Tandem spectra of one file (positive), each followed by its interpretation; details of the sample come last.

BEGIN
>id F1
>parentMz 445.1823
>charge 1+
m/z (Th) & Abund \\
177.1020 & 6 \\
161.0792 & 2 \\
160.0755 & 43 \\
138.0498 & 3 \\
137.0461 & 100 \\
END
Fragments with one fitting formula: 137.0461 C5H5N4O+. Ranked ion formulas (unconfirmed): C20H25N6O6+ (84% of fragment height). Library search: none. RT 178 s. Energy setting: 30.

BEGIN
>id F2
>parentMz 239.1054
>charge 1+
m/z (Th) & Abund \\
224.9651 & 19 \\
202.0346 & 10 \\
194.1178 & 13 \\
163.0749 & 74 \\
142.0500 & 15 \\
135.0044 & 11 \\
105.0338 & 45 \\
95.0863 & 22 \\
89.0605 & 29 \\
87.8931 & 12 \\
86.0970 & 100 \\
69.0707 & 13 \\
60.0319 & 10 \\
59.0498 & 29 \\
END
Tentative composition C8H19N2O4S+. This spectrum alone may not be enough to confirm it. Confidence 0.82. RT 185 s. Energy setting: 30.
Assigned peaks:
  59.0498 C3H7O+ loss of C5H12N2O3S
  69.0707 C5H9+ loss of C3H10N2O4S
  86.0970 C5H12N+ loss of C3H7NO4S
  89.0605 C4H9O2+ loss of C4H10N2O2S
  95.0863 C7H11+ loss of CH8N2O4S
  105.0338 C7H5O+ loss of CH14N2O3S
  142.0500 C6H8NO3+ loss of C2H11NOS

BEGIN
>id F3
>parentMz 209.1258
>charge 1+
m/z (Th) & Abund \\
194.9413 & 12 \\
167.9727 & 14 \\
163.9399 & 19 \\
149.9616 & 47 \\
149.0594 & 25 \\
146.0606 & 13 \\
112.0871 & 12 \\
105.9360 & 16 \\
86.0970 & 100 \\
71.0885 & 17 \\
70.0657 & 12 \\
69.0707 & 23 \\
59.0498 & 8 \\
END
Fragments with one fitting formula: 86.0970 C5H12N+, 70.0657 C4H8N+, 69.0707 C5H9+, 59.0498 C3H7O+. Possible markers: 86.0970 (leucine or isoleucine immonium). Formula: undetermined. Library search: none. RT 181 s. Energy setting: 30.

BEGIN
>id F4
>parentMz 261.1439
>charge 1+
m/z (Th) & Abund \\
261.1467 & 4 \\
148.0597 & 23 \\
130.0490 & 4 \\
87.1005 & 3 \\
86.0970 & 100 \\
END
[M+H]+ of C11H20N2O5; a weak lead is Leu-Glu, CC(C)CC(N)C(=O)NC(CCC(=O)O)C(=O)O or something close to it. This scan alone may not settle the call. Confidence 0.69. RT 185 s. Energy setting: 30.
Possible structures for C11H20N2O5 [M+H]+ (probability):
  Isoleucylglutamate, CCC(C)C(N)C(=O)NC(CCC(=O)O)C(=O)O: 0.14
  Leu-Glu, CC(C)CC(N)C(=O)NC(CCC(=O)O)C(=O)O: 0.07
  none of these: 0.79
Assigned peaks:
  86.0970 C5H12N+ loss of C6H9NO5
  261.1467 C11H21N2O5+ precursor

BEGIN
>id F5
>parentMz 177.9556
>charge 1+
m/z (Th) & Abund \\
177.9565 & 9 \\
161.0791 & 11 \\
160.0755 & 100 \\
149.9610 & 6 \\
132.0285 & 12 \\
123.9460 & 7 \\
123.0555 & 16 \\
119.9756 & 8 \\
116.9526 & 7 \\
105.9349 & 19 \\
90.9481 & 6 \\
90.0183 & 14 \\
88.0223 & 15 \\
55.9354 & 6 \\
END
Likely inorganic or metal-containing ion. Confidence 0.80. RT 178 s. Energy setting: 30.

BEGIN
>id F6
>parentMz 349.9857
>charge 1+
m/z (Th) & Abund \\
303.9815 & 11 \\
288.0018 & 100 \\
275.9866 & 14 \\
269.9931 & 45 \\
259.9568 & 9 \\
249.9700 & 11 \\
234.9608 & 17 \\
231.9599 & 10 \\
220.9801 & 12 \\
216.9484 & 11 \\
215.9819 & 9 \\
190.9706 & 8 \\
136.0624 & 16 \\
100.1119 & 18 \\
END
Mass differences fit CH2O2 to 303.9815, C2H2O3 to 275.9866. Fragments with one fitting formula: 136.0624 C5H6N5+, 100.1119 C6H14N+. Possible markers: 136.0624 (protonated adenine). Formula: undetermined. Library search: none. RT 183 s. Energy setting: 30.

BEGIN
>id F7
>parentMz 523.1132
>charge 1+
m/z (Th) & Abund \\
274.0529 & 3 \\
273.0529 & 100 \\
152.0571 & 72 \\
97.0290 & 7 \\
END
Likely formula C8H14N2O5S ([2M+Na]+, ion C16H28N4NaO10S2+). Likely class: Carboxylic acids and derivatives. Another ion of the same compound would help confirm this. Confidence 0.86. RT 182 s. Energy setting: 30.
Assigned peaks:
  97.0290 C5H5O2+
  152.0571 C5H14NS2+

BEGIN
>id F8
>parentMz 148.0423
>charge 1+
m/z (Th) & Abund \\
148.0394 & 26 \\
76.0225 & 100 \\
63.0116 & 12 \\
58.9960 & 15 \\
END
Likely formula C5H9NO2S ([M+H]+, ion C5H10NO2S+). Confidence 0.83. RT 182 s. Energy setting: 30.
Possible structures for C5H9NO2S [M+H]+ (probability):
  thiomorpholine-3-carboxylic acid, O=C(O)C1CSCCN1: 0.14
  none of these: 0.86
Assigned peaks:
  58.9960 C2H3S+ loss of C3H7NO2
  76.0225 C2H6NS+ loss of C3H4O2

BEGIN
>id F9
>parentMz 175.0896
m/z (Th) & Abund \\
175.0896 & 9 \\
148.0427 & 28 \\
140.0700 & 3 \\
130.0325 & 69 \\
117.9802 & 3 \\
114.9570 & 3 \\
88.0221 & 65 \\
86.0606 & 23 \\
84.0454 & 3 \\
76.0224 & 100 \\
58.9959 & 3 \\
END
Tentative composition C7H15N2OS+. Confidence 0.63. RT 184 s. Energy setting: 30.
Assigned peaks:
  76.0224 C2H6NS+ loss of C5H9NO
  86.0606 C4H8NO+ loss of C3H7NS
  88.0221 C3H6NS+ loss of C4H9NO
  130.0325 C5H8NOS+ loss of C2H7N
  175.0896 C7H15N2OS+ precursor

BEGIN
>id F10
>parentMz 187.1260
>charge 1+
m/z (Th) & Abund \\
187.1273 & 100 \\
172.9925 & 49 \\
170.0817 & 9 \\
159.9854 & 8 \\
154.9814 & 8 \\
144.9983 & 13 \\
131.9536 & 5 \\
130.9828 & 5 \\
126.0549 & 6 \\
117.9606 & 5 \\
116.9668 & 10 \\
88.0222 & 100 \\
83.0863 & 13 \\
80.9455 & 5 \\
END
Likely formula C9H18N2S ([M+H]+, ion C9H19N2S+). Confidence 0.74. RT 186 s. Energy setting: 30.
Possible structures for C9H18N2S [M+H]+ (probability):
  3-cyclohexyl-1,1-dimethylthiourea, CN(C)C(=S)NC1CCCCC1: 0.35
  none of these: 0.65
Assigned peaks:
  83.0863 C6H11+ loss of C3H8N2S
  88.0222 C3H6NS+ loss of C6H13N
  187.1273 C9H19N2S+ precursor

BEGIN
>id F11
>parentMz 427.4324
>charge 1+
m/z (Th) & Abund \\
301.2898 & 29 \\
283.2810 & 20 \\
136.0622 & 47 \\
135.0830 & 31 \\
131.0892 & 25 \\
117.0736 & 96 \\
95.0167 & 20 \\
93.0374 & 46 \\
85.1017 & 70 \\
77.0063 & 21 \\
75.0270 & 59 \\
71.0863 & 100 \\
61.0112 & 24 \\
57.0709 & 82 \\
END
Fragments with one fitting formula: 136.0622 C5H6N5+, 85.1017 C6H13+, 71.0863 C5H11+. Possible markers: 136.0622 (protonated adenine). Formula: undetermined. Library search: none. RT 184 s. Energy setting: 30.

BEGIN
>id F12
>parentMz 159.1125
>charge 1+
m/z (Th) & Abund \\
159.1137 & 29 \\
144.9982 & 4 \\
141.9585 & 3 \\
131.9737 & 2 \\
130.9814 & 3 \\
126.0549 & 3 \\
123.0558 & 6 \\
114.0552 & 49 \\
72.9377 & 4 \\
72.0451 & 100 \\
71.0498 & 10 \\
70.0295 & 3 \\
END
[M+H]+ of C7H14N2O2; a weak lead is N,N-dimethylmorpholine-4-carboxamide, CN(C)C(=O)N1CCOCC1 or something close to it. Confidence 0.51. RT 180 s. Energy setting: 30.
Possible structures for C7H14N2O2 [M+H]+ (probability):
  N,N-dimethylmorpholine-4-carboxamide, CN(C)C(=O)N1CCOCC1: 0.40
  none of these: 0.60
Assigned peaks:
  71.0498 C4H7O+ loss of C3H8N2O
  72.0451 C3H6NO+ loss of C4H9NO
  114.0552 C5H8NO2+ loss of C2H7N
  159.1137 C7H15N2O2+ precursor

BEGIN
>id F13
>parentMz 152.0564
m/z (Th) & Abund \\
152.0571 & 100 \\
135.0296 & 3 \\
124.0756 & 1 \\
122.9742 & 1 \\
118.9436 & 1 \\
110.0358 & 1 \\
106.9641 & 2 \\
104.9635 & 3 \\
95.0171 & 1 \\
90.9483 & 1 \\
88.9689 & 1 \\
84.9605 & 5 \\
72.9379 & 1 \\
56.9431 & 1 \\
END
Ion formula C5H6N5O+; adduct and structure open. May be an in-source fragment. RT 175 s. Energy setting: 30.

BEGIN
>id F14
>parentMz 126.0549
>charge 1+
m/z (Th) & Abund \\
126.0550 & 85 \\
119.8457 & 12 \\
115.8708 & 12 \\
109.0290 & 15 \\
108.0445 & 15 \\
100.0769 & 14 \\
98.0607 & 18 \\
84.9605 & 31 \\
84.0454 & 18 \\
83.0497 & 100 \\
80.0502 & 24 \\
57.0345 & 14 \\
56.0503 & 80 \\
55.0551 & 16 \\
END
Likely formula C6H7NO2 ([M+H]+, ion C6H8NO2+). Confidence 0.73. RT 185 s. Energy setting: 30.
Assigned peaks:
  55.0551 C4H7+ loss of C2HNO2
  56.0503 C3H6N+ loss of C3H2O2
  57.0345 C3H5O+ loss of C3H3NO
  80.0502 C5H6N+ loss of CH2O2
  83.0497 C5H7O+ loss of HNCO
  84.0454 C4H6NO+ loss of C2H2O
  98.0607 C5H8NO+ loss of CO
  108.0445 C6H6NO+ loss of H2O
  109.0290 C6H5O2+ loss of NH3
  126.0550 C6H8NO2+ precursor

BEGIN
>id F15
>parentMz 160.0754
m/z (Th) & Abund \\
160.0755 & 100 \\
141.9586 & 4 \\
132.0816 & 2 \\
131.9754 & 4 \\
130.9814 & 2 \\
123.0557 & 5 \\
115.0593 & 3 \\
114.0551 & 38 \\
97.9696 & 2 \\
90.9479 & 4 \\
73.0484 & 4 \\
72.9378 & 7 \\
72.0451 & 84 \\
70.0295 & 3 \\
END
Tentative composition C10H10NO+. Confidence 0.51. RT 176 s. Energy setting: 30.
Assigned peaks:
  72.0451 C3H6NO+ loss of C7H4
  160.0755 C10H10NO+ precursor

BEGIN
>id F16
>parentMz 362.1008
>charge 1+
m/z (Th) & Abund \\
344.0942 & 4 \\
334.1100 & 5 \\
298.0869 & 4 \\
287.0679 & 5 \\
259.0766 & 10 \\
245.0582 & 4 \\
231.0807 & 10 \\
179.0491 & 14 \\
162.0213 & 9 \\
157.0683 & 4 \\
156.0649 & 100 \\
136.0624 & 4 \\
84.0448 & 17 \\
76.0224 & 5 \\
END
Likely formula C13H19N3O7S ([M+H]+, ion C13H20N3O7S+). RT 186 s. Energy setting: 30.

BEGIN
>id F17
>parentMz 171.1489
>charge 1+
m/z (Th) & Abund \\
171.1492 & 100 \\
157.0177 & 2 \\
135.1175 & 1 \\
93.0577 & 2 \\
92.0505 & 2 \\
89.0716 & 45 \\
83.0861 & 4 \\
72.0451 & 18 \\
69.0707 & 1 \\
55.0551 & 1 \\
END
Tentatively 3-Cyclohexyl-1,1-dimethylurea, CN(C)C(=O)NC1CCCCC1 (C9H18N2O, [M+H]+). Confidence 0.66. RT 182 s. Energy setting: 30.
Possible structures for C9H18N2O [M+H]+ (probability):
  3-Cyclohexyl-1,1-dimethylurea, CN(C)C(=O)NC1CCCCC1: 0.66
  none of these: 0.34
Assigned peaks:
  72.0451 C3H6NO+ loss of C6H13N
  83.0861 C6H11+ loss of C3H8N2O
  89.0716 C3H9N2O+ loss of C6H10
  171.1492 C9H19N2O+ precursor

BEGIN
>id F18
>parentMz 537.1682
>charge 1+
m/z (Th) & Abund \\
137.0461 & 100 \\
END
Tentative composition C20H25N8O10+. Confidence 0.80. RT 176 s. Energy setting: 30.
Possible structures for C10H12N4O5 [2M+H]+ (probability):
  Inosine, O=c1nc[nH]c2c1ncn2C1OC(CO)C(O)C1O: 0.30
  none of these: 0.70
Assigned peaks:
  137.0461 C5H5N4O+

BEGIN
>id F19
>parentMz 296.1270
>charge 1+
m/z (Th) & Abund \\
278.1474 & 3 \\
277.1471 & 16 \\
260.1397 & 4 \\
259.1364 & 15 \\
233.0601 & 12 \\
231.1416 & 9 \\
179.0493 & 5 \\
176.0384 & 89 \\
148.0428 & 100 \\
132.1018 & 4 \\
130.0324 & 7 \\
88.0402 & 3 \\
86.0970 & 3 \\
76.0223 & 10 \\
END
Ranked ion formulas (unconfirmed): C10H22N3O5S+ (68% of fragment height). The first would be C10H21N3O5S as [M+H]+. Assuming C10H22N3O5S+: peaks explained: 233.0601 C8H13N2O4S+, 179.0493 C5H11N2O3S+, 176.0384 C6H10NO3S+, 148.0428 C5H10NO2S+, 132.1018 C6H14NO2+, 130.0324 C5H8NOS+, 76.0223 C2H6NS+. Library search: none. RT 182 s. Energy setting: 30.

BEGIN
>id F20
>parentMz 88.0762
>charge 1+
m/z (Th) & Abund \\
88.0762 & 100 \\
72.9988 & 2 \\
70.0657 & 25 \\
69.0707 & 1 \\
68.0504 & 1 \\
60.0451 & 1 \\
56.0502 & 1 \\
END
Ion formula C4H10NO+; adduct and structure open. Confidence 0.92. RT 178 s. Energy setting: 30.
Possible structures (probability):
  Diethanolamine, OCCNCCO as [M+H-H2O]+: 0.28
  1,2-dimethylaziridin-2-ol, CN1CC1(C)O as [M+H]+: 0.05
  2-(1-Aziridinyl)ethanol, OCCN1CC1 as [M+H]+: 0.04
  none of these: 0.63
Assigned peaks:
  70.0657 C4H8N+ loss of H2O
  88.0762 C4H10NO+ precursor

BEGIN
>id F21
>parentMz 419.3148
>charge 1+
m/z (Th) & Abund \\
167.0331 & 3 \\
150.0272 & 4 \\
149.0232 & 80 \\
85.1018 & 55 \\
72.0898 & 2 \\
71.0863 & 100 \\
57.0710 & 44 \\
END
Fragments with one fitting formula: 85.1018 C6H13+, 71.0863 C5H11+. Formula: undetermined. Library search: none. RT 187 s. Energy setting: 30.

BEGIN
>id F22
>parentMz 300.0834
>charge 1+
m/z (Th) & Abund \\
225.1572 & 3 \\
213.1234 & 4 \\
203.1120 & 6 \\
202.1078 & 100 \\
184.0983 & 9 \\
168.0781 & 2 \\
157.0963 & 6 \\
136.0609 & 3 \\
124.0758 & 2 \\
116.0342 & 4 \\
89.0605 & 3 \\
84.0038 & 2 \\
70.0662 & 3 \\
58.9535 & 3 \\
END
Likely Phosphopantothenic acid, CC(C)(COP(=O)(O)O)C(O)C(=O)NCCC(=O)O (C9H18NO8P, [M+H]+). Likely class: Carboxylic acids and derivatives. Confidence 0.70. RT 180 s. Energy setting: 30.
Possible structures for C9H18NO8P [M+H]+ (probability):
  Phosphopantothenic acid, CC(C)(COP(=O)(O)O)C(O)C(=O)NCCC(=O)O: 0.70
  none of these: 0.30
Assigned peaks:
  116.0342 C4H6NO3+ (piece *C(=O)NCCC(=O)O)
  202.1078 C9H16NO4+ (piece *CC(C)(C)C(O)C(=O)NCCC(=O)O)

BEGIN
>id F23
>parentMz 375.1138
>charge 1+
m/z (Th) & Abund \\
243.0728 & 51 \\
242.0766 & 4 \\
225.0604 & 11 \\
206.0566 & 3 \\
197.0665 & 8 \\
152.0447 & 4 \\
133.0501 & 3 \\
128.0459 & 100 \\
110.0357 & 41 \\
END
Likely Nc1c(C(=O)NC(CC(=O)O)C(=O)O)ncn1C1OC(CO)C(O)C1O (C13H18N4O9, [M+H]+). Likely class: Purine nucleosides. Confidence 0.74. RT 187 s. Energy setting: 30.
Possible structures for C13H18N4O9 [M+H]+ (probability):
  Nc1c(C(=O)NC(CC(=O)O)C(=O)O)ncn1C1OC(CO)C(O)C1O: 0.74
  none of these: 0.26
Assigned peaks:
  110.0357 C4H4N3O+
  128.0459 C4H6N3O2+
  197.0665 C6H13O7+ loss of C7H6N4O2
  225.0604 C7H13O8+ loss of C6H6N4O
  243.0728 C8H11N4O5+ (piece *n1cnc(C(=O)NC(CC(=O)O)C(=O)O)c1N)

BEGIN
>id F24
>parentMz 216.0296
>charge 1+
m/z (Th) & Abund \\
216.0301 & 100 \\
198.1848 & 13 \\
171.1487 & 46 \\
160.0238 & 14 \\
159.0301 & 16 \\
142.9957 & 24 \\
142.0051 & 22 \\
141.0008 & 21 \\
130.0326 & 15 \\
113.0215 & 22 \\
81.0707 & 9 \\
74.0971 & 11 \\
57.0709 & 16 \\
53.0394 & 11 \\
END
Ion formula C6H11NNaO4S+; adduct and structure open. Another ion of the same compound would help confirm this. RT 186 s. Energy setting: 30.

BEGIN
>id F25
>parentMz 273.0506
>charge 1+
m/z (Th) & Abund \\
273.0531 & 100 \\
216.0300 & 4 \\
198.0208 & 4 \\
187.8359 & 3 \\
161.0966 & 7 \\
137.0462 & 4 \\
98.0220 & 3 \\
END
Likely formula C8H14N2O5S ([M+Na]+, ion C8H14N2NaO5S+). Likely class: Carboxylic acids and derivatives. Another ion of the same compound would help confirm this. Confidence 0.93. RT 180 s. Energy setting: 30.
Assigned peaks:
  98.0220 C2H5NNaO2+ loss of C6H9NO3S
  198.0208 C6H9NNaO3S+ loss of C2H5NO2
  216.0300 C6H11NNaO4S+ loss of C2H3NO
  273.0531 C8H14N2NaO5S+ precursor

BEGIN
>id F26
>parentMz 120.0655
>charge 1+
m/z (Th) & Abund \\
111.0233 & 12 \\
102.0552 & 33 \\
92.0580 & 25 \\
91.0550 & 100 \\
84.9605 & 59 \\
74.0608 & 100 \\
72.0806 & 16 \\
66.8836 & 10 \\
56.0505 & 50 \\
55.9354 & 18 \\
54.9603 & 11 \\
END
Likely threonine, CC(O)C(N)C(=O)O (C4H9NO3, [M+H]+). RT 176 s. Energy setting: 30.

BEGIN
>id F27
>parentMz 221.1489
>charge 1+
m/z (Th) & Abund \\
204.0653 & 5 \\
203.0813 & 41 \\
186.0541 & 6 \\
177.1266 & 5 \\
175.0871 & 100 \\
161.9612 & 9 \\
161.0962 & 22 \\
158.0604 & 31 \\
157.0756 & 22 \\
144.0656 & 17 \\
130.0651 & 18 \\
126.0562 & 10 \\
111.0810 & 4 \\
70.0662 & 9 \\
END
Tentative composition C9H21N2O4+. Another ion of the same compound would help confirm this. Much of the strong signal is not assigned to this ion. RT 181 s. Energy setting: 30.

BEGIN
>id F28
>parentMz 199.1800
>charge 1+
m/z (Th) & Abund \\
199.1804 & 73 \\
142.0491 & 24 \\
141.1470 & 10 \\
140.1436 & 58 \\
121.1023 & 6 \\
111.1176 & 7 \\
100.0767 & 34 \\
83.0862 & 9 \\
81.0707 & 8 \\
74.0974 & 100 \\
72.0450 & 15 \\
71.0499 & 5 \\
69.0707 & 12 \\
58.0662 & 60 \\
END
Tentative composition C11H23N2O+. Confidence 0.82. RT 181 s. Energy setting: 30.
Assigned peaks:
  58.0662 C3H8N+ loss of C8H15NO
  69.0707 C5H9+ loss of C6H14N2O
  71.0499 C4H7O+ loss of C7H16N2
  72.0450 C3H6NO+ loss of C8H17N
  74.0974 C4H12N+ loss of C7H11NO
  81.0707 C6H9+ loss of C5H14N2O
  83.0862 C6H11+ loss of C5H12N2O
  100.0767 C5H10NO+ loss of C6H13N
  111.1176 C8H15+ loss of C3H8N2O
  121.1023 C9H13+ loss of C2H10N2O
  140.1436 C9H18N+ loss of C2H5NO
  199.1804 C11H23N2O+ precursor

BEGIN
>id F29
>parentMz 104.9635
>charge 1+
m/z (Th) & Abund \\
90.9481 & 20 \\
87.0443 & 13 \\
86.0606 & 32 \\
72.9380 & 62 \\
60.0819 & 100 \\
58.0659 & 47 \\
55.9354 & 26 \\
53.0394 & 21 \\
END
Likely iron adduct ion: FeCH5O2+. Confidence 0.97. RT 187 s. Energy setting: 30.

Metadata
Organism or sample type: Homo sapiens
Instrument: Agilent 6545 QTOF
Genotype: control (empty vector)
Material: breast cancer cells
Strain: MDA-MB-231
Extract: 80% methanol
This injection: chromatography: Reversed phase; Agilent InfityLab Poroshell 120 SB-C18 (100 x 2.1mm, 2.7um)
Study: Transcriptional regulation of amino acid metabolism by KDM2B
